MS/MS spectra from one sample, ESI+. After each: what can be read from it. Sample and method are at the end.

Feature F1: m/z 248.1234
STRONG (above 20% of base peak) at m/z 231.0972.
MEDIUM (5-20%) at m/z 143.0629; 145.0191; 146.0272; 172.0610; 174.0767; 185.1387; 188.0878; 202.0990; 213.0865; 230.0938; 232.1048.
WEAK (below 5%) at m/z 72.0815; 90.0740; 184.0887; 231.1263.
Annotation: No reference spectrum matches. Candidate ion formulas, none certain: C9H18N3O5+ 0.93. Top candidate: [M+H]+ of C9H17N3O5. If C9H18N3O5+: fragment formulas: 231.0972 C9H15N2O5+, 213.0865 C9H13N2O4+, 174.0767 C7H12NO4+, 172.0610 C7H10NO4+, 72.0815 C4H10N+. Neutral losses: NH3 to 231.0972, H2O + NH3 to 213.0865. Elutes at 738 s. Energy setting: 30.

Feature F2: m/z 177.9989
STRONG (above 20% of base peak) at m/z 86.0065 [C3H4NS+ loss of C2H4O2S]; 114.0011 [C4H4NOS+ loss of CH4OS]; 129.9780 [C4H4NS2+ loss of CH4O2]; 131.9937 [C4H6NS2+ loss of CH2O2]; 132.0114 [C4H6NO2S+ loss of CH2S]; 145.0191; 158.0818; 160.0062; 160.0974; 177.9990 [C5H8NO2S2+ precursor].
MEDIUM (5-20%) at m/z 72.0815; 87.0098; 102.0012 [C3H4NOS+ loss of C2H4OS]; 105.0009 [C3H5O2S+ loss of C2H3NS]; 131.0267; 133.0148; 133.0421; 144.0114 [C5H6NO2S+ loss of H2S]; 161.0371; 175.9834; 176.0478; 176.0921.
Annotation: Best ion formula, uncertain: C5H8NO2S2+. Estimated probability 0.57. Elutes at 737 s. Energy setting: 30.

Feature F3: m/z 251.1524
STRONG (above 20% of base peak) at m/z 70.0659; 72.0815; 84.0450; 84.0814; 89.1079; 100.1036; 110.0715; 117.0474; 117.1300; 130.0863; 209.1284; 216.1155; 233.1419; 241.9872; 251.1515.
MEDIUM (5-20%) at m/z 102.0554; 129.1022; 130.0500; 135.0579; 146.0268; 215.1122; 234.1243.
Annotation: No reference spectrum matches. No formula scored well. Neutral losses: H2O to 233.1419, H2O + NH3 to 216.1155. Fragments with one fitting formula: 110.0715 C5H8N3+, 102.0554 C4H8NO2+, 89.1079 C4H13N2+, 84.0814 C5H10N+, 84.0450 C4H6NO+, 72.0815 C4H10N+, 70.0659 C4H8N+. Often a marker: 110.0715 (histidine immonium), 84.0814 (lysine or pipecolate immonium), 84.0450 (glutamate or glutamine fragment); isomers are possible. Elutes at 700 s. Energy setting: 30.

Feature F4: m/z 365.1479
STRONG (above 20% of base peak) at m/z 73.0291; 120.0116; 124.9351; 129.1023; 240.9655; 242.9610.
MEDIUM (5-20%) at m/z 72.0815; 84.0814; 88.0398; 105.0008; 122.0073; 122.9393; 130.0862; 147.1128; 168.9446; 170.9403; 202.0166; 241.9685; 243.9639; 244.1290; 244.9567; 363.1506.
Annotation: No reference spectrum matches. No formula scored well. Fragments with one fitting formula: 147.1128 C6H15N2O2+, 88.0398 C3H6NO2+, 84.0814 C5H10N+, 73.0291 C3H5O2+, 72.0815 C4H10N+. Elutes at 700 s. Energy setting: 30.

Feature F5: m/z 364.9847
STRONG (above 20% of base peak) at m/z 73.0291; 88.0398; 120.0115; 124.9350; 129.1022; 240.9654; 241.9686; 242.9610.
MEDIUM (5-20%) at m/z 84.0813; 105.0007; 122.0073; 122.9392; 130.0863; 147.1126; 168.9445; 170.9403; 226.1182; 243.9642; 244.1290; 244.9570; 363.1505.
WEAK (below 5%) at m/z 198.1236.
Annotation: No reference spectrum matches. No formula scored well. Fragments with one fitting formula: 147.1126 C6H15N2O2+, 88.0398 C3H6NO2+, 84.0813 C5H10N+, 73.0291 C3H5O2+. The spectrum may be mixed. Elutes at 698 s. Energy setting: 30.

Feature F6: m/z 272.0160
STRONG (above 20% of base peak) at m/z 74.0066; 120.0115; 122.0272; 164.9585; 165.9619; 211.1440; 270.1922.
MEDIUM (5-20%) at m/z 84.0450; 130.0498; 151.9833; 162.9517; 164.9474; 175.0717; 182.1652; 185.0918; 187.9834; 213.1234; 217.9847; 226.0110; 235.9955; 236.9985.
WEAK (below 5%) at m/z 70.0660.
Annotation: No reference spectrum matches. No formula scored well. Fragments with one fitting formula: 130.0498 C5H8NO3+, 84.0450 C4H6NO+. Elutes at 748 s. Energy setting: 30.

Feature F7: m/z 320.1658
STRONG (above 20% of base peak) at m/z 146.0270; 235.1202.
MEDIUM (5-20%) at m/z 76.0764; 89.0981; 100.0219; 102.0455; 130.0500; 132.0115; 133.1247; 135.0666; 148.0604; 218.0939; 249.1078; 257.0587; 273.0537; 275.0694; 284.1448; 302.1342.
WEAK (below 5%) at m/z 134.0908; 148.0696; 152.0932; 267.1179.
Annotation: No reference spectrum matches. No formula scored well. Neutral losses: 2 H2O to 284.1448. Fragments with one fitting formula: 130.0500 C5H8NO3+, 76.0764 C3H10NO+. Elutes at 743 s. Energy setting: 30.

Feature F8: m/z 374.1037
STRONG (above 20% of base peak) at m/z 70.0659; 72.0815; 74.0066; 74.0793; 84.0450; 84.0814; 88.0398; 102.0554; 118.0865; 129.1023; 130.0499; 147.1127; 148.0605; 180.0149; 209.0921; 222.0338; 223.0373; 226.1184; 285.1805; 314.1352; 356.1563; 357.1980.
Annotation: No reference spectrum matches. No formula scored well. Fragments with one fitting formula: 147.1127 C6H15N2O2+, 130.0499 C5H8NO3+, 118.0865 C5H12NO2+, 102.0554 C4H8NO2+, 88.0398 C3H6NO2+, 84.0814 C5H10N+, 84.0450 C4H6NO+, 72.0815 C4H10N+, 70.0659 C4H8N+. Often a marker: 84.0814 (lysine or pipecolate immonium), 84.0450 (glutamate or glutamine fragment), 70.0659 (proline immonium); isomers are possible. Elutes at 717 s. Energy setting: 30.

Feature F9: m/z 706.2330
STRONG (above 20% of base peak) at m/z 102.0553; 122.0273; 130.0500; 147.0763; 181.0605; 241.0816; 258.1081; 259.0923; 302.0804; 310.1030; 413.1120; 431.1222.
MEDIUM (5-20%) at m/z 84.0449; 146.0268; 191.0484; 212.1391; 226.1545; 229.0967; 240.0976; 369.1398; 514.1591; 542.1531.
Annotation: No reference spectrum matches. No formula scored well. Fragments with one fitting formula: 147.0763 C5H11N2O3+, 130.0500 C5H8NO3+, 102.0553 C4H8NO2+, 84.0449 C4H6NO+. Often a marker: 84.0449 (glutamate or glutamine fragment); isomers are possible. Elutes at 721 s. Energy setting: 30.

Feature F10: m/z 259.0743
STRONG (above 20% of base peak) at m/z 84.0449 [C4H6NO+]; 84.0814 [C5H10N+]; 110.0603 [C6H8NO+]; 129.1023 [C6H13N2O+]; 130.0499 [C5H8NO3+]; 132.0114 [C4H6NO2S+]; 137.0709 [C7H9N2O+]; 149.0709 [C8H9N2O+]; 195.0585 [C9H11N2OS+ loss of CH2O2 + H2O]; 214.9942; 241.0638 [C10H13N2O3S+ loss of H2O]; 257.1491; 259.0739 [C10H15N2O4S+ precursor].
MEDIUM (5-20%) at m/z 70.0659 [C4H8N+]; 86.0064 [C3H4NS+]; 101.0600 [C5H9O2+]; 110.0715; 128.0707 [C6H10NO2+]; 148.0603 [C5H10NO4+]; 156.0766; 169.0428 [C7H9N2OS+ loss of C3H6O3]; 213.1232.
Annotation: Best ion formula, uncertain: C10H15N2O4S+. Estimated probability 0.82. The spectrum may be mixed. Elutes at 728 s. Energy setting: 30.

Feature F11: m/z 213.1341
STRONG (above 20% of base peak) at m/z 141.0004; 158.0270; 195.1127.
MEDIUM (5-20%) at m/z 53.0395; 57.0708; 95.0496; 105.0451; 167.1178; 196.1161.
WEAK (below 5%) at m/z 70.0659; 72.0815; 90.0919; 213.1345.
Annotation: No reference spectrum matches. No formula scored well. Elutes at 750 s. Energy setting: 30.

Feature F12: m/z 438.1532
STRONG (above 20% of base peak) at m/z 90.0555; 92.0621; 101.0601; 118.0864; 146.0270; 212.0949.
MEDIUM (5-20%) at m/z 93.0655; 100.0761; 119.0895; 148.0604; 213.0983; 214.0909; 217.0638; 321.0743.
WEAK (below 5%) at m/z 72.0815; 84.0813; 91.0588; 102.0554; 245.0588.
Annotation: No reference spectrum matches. Candidate ion formulas, none certain: C16H28N3O9S+ 0.24. Fragments with one fitting formula: 118.0864 C5H12NO2+, 101.0601 C5H9O2+, 100.0761 C5H10NO+, 90.0555 C3H8NO2+. Elutes at 727 s. Energy setting: 30.

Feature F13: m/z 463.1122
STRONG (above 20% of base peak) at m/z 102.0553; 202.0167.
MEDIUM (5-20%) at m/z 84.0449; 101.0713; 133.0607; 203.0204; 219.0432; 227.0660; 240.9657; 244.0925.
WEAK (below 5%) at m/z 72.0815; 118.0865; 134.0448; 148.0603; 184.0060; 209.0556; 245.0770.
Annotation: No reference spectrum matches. Candidate ion formulas, none certain: C16H23N4O10S+ 0.14. Fragments with one fitting formula: 102.0553 C4H8NO2+, 101.0713 C4H9N2O+, 84.0449 C4H6NO+. Elutes at 731 s. Energy setting: 30.

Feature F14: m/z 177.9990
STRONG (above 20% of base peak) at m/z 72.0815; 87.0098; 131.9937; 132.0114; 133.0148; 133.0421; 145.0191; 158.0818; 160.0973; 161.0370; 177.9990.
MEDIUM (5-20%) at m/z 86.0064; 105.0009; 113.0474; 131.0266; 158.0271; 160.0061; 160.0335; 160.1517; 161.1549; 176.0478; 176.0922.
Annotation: Best ion formula, uncertain: C5H8NO2S2+. Some main peaks are unassigned, so the spectrum may be mixed. Elutes at 707 s. Energy setting: 30.

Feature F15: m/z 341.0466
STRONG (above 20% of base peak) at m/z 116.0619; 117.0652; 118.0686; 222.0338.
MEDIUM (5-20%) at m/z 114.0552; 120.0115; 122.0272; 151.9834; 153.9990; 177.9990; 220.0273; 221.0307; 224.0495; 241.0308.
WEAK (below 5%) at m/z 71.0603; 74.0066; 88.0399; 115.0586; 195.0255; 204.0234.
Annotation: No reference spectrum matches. No formula scored well. Fragments with one fitting formula: 117.0652 C4H9N2O2+, 114.0552 C5H8NO2+. The spectrum may be mixed. Elutes at 697 s. Energy setting: 30.

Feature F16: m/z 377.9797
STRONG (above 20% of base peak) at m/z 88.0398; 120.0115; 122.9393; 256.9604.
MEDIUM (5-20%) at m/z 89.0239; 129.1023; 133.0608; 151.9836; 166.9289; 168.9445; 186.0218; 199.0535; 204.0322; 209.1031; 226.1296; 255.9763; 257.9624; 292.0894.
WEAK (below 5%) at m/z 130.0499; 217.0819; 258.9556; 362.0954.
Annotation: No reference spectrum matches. No formula scored well. Fragments with one fitting formula: 89.0239 C3H5O3+, 88.0398 C3H6NO2+. Elutes at 735 s. Energy setting: 30.

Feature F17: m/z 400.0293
STRONG (above 20% of base peak) at m/z 132.0113 [C4H6NO2S+]; 148.0061 [C4H6NO3S+]; 151.9833; 177.9989; 241.0307 [C6H13N2O4S2+]; 279.0099 [C8H11N2O5S2+]; 281.0256 [C8H13N2O5S2+].
MEDIUM (5-20%) at m/z 86.0063 [C3H4NS+]; 102.0375 [C4H8NS+]; 120.0114 [C3H6NO2S+]; 122.0271 [C3H8NO2S+]; 153.9989; 156.0766 [C6H10N3O2+]; 163.9832; 177.0327 [C5H9N2O3S+]; 195.0255; 211.0202; 235.0202 [C7H11N2O3S2+]; 237.0359 [C7H13N2O3S2+]; 280.0134.
WEAK (below 5%) at m/z 133.0148; 179.0483 [C5H11N2O3S+].
Annotation: Likely formula C11H17N3O7S3 ([M+H]+, ion C11H18N3O7S3+). Estimated probability 0.83. Elutes at 721 s. Energy setting: 30.
Chance of each structure for C11H17N3O7S3 [M+H]+: NC(CSSCC(NC(=O)C1CSC(C(=O)O)N1)C(=O)O)C(=O)O (in silico): 0.13 | NC(CSSCC(NC(=O)C1NC(C(=O)O)CS1)C(=O)O)C(=O)O (in silico): 0.03 | none of these: 0.84

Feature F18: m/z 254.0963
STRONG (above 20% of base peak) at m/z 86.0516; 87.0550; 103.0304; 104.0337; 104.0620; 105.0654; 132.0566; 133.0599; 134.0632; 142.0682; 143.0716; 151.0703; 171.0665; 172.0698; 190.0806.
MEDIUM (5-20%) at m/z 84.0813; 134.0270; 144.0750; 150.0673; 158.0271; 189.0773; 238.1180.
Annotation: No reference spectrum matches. No formula scored well. Neutral losses: CH2O2 + H2O to 190.0806. Fragments with one fitting formula: 105.0654 C3H9N2O2+, 104.0337 C3H6NO3+, 87.0550 C3H7N2O+, 84.0813 C5H10N+. Elutes at 744 s. Energy setting: 30.

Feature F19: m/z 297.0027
STRONG (above 20% of base peak) at m/z 175.9834 [C5H6NO2S2+].
MEDIUM (5-20%) at m/z 100.0220 [C4H6NS+]; 122.0272 [C3H8NO2S+]; 129.9781 [C4H4NS2+]; 131.9937 [C4H6NS2+]; 132.0114 [C4H6NO2S+]; 135.0666; 176.9874; 177.9991 [C5H8NO2S2+]; 213.0869; 221.9887 [C6H8NO4S2+ loss of C2H5NS]; 231.0974; 259.1112; 260.0954.
WEAK (below 5%) at m/z 120.0117; 129.9958 [C4H4NO2S+]; 143.0036; 146.0272; 148.9725; 177.9796; 207.9553 [C5H6NO2S3+ loss of C3H7NO2].
Annotation: Best ion formula, uncertain: C8H13N2O4S3+. Estimated probability 0.58. Elutes at 737 s. Energy setting: 30.

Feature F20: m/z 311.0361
STRONG (above 20% of base peak) at m/z 72.0815 [C4H10N+]; 74.0066 [C2H4NS+]; 84.0813 [C5H10N+]; 100.0219 [C4H6NS+]; 146.0270 [C5H8NO2S+]; 190.1007.
MEDIUM (5-20%) at m/z 70.0659 [C4H8N+]; 86.0065 [C3H4NS+]; 102.1102; 103.1138; 118.9622 [C3H3OS2+]; 120.0115 [C3H6NO2S+]; 122.0273 [C3H8NO2S+]; 130.0863 [C6H12NO2+]; 136.9725 [C3H5O2S2+]; 158.0180; 159.0213; 180.0145 [C5H10NO2S2+]; 190.0169 [C6H8NO4S+]; 192.0326 [C6H10NO4S+]; 204.0235; 205.0269.
Annotation: Likely formula C9H14N2O6S2 ([M+H]+, ion C9H15N2O6S2+). A better scan would help confirm this. Estimated probability 0.84. Elutes at 717 s. Energy setting: 30.
Chance of each structure for C9H14N2O6S2 [M+H]+: NC(CSCC1(C(=O)O)NC(C(=O)O)CS1)C(=O)O (in silico): 0.09 | CC(=O)C(=O)C(SSCC(N)C(=O)O)C(N)C(=O)O: 0.04 | NC(CSC=C(SCC(N)C(=O)O)C(=O)O)C(=O)O (in silico): 0.04 | none of these: 0.83

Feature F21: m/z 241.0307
STRONG (above 20% of base peak) at m/z 73.0291 [C3H5O2+]; 105.0008 [C3H5O2S+]; 120.0115 [C3H6NO2S+]; 122.0271 [C3H8NO2S+]; 122.9392; 151.9834 [C3H6NO2S2+ loss of C3H7NO2].
MEDIUM (5-20%) at m/z 55.0188 [C3H3O+]; 74.0244 [C2H4NO2+]; 124.9350; 150.9339; 153.9990 [C3H8NO2S2+ loss of C3H5NO2]; 155.0813; 168.9445; 193.1334; 195.0255 [C5H11N2O2S2+ loss of CH2O2]; 239.1388; 241.0308 [C6H13N2O4S2+ precursor].
WEAK (below 5%) at m/z 74.0325; 102.9852; 104.0732; 118.9621; 171.1127.
Annotation: Tentatively Cystine, NC(CSSCC(N)C(=O)O)C(=O)O or a related isomer (C6H12N2O4S2, [M+H]+). Class: Carboxylic acids and derivatives. Estimated probability 0.66. The spectrum may be mixed. Elutes at 729 s. Energy setting: 30.
Chance of each structure for C6H12N2O4S2 [M+H]+: Cystine, NC(CSSCC(N)C(=O)O)C(=O)O: 0.22 | none of these: 0.78

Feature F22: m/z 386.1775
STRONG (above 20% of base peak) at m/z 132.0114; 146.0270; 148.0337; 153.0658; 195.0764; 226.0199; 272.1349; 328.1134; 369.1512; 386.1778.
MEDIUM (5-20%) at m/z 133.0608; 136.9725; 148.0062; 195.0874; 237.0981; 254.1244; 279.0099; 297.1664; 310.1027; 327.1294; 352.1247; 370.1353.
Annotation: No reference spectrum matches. No formula scored well. Neutral losses: NH3 to 369.1512. Elutes at 728 s. Energy setting: 30.

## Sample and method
Sample origin: Mus musculus gut microbiota
Acquired on: Thermo Q Exactive Orbitrap
This injection: method: HILIC positive mode; dose: 4 g/L; time: 24 h; material: culture medium of fecal microbiota; treatment: 13C-inulin; matrix: Media
Data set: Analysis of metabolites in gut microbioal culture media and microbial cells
